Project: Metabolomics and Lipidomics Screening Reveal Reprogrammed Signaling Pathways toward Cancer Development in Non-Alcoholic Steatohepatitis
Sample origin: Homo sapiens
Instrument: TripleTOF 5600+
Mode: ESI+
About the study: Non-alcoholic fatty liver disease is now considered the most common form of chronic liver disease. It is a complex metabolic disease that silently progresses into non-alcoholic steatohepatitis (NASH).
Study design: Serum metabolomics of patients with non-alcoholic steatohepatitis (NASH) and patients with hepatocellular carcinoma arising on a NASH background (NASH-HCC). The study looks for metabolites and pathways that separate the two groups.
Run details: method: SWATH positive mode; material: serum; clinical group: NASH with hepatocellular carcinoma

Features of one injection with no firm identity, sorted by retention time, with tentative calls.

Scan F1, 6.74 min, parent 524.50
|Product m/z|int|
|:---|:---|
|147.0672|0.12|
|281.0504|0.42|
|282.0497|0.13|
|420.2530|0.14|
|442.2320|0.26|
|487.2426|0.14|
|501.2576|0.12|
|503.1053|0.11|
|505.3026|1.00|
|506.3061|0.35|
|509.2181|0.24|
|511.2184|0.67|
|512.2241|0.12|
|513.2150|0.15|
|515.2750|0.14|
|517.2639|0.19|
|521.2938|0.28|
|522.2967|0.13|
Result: Likely siloxane background ion. This scan alone may not settle the call.

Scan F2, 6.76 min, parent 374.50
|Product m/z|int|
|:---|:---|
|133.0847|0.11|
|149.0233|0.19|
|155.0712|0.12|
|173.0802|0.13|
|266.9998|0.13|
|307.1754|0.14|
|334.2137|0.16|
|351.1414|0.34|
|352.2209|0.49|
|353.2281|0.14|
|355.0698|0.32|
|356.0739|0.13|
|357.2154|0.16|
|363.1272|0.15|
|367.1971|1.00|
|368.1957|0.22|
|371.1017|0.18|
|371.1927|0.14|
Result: Likely siloxane background ion. This scan alone may not settle the call.

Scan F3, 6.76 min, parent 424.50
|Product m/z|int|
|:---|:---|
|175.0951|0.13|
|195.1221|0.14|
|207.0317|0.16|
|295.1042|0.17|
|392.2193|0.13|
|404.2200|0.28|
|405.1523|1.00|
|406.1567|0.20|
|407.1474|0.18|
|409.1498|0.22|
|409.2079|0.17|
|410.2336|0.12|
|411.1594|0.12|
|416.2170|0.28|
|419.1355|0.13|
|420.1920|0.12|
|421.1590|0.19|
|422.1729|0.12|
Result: Likely siloxane background ion. This scan alone may not settle the call.

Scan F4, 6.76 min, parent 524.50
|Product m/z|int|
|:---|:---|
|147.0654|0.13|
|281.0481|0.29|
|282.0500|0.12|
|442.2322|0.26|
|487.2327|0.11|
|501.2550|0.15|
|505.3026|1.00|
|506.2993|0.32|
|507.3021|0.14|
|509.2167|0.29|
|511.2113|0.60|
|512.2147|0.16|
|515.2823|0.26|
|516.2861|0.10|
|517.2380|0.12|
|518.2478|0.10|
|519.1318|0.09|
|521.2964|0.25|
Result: Likely siloxane background ion. This scan alone may not settle the call.

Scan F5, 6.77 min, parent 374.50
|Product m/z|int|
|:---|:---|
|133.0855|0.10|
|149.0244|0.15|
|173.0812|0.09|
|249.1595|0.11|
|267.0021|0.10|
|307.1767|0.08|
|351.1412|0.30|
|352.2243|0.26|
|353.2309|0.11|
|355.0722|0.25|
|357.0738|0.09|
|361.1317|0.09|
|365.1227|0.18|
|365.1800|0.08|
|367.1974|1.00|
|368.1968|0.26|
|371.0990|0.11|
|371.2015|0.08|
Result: Likely siloxane background ion. This scan alone may not settle the call.

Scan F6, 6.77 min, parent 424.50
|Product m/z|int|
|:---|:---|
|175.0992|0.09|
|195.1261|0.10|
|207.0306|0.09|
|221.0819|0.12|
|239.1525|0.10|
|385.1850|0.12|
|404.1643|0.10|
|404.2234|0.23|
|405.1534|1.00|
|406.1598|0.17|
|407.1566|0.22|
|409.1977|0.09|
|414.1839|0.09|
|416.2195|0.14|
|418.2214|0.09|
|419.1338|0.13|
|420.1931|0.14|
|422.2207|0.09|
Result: Likely siloxane background ion. This scan alone may not settle the call.

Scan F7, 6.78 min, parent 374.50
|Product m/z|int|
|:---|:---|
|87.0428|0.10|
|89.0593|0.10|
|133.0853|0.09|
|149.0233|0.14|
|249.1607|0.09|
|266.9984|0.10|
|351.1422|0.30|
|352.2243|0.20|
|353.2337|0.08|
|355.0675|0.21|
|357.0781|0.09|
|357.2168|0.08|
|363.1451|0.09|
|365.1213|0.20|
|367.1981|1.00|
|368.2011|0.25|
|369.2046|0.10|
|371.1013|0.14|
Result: Likely siloxane background ion. This scan alone may not settle the call.

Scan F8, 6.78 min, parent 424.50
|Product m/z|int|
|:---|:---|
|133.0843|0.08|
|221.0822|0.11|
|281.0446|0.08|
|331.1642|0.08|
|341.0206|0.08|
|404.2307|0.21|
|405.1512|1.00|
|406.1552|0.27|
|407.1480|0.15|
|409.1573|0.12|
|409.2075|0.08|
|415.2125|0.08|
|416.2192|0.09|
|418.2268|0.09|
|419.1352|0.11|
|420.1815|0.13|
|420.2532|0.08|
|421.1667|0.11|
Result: Likely siloxane background ion. This scan alone may not settle the call.
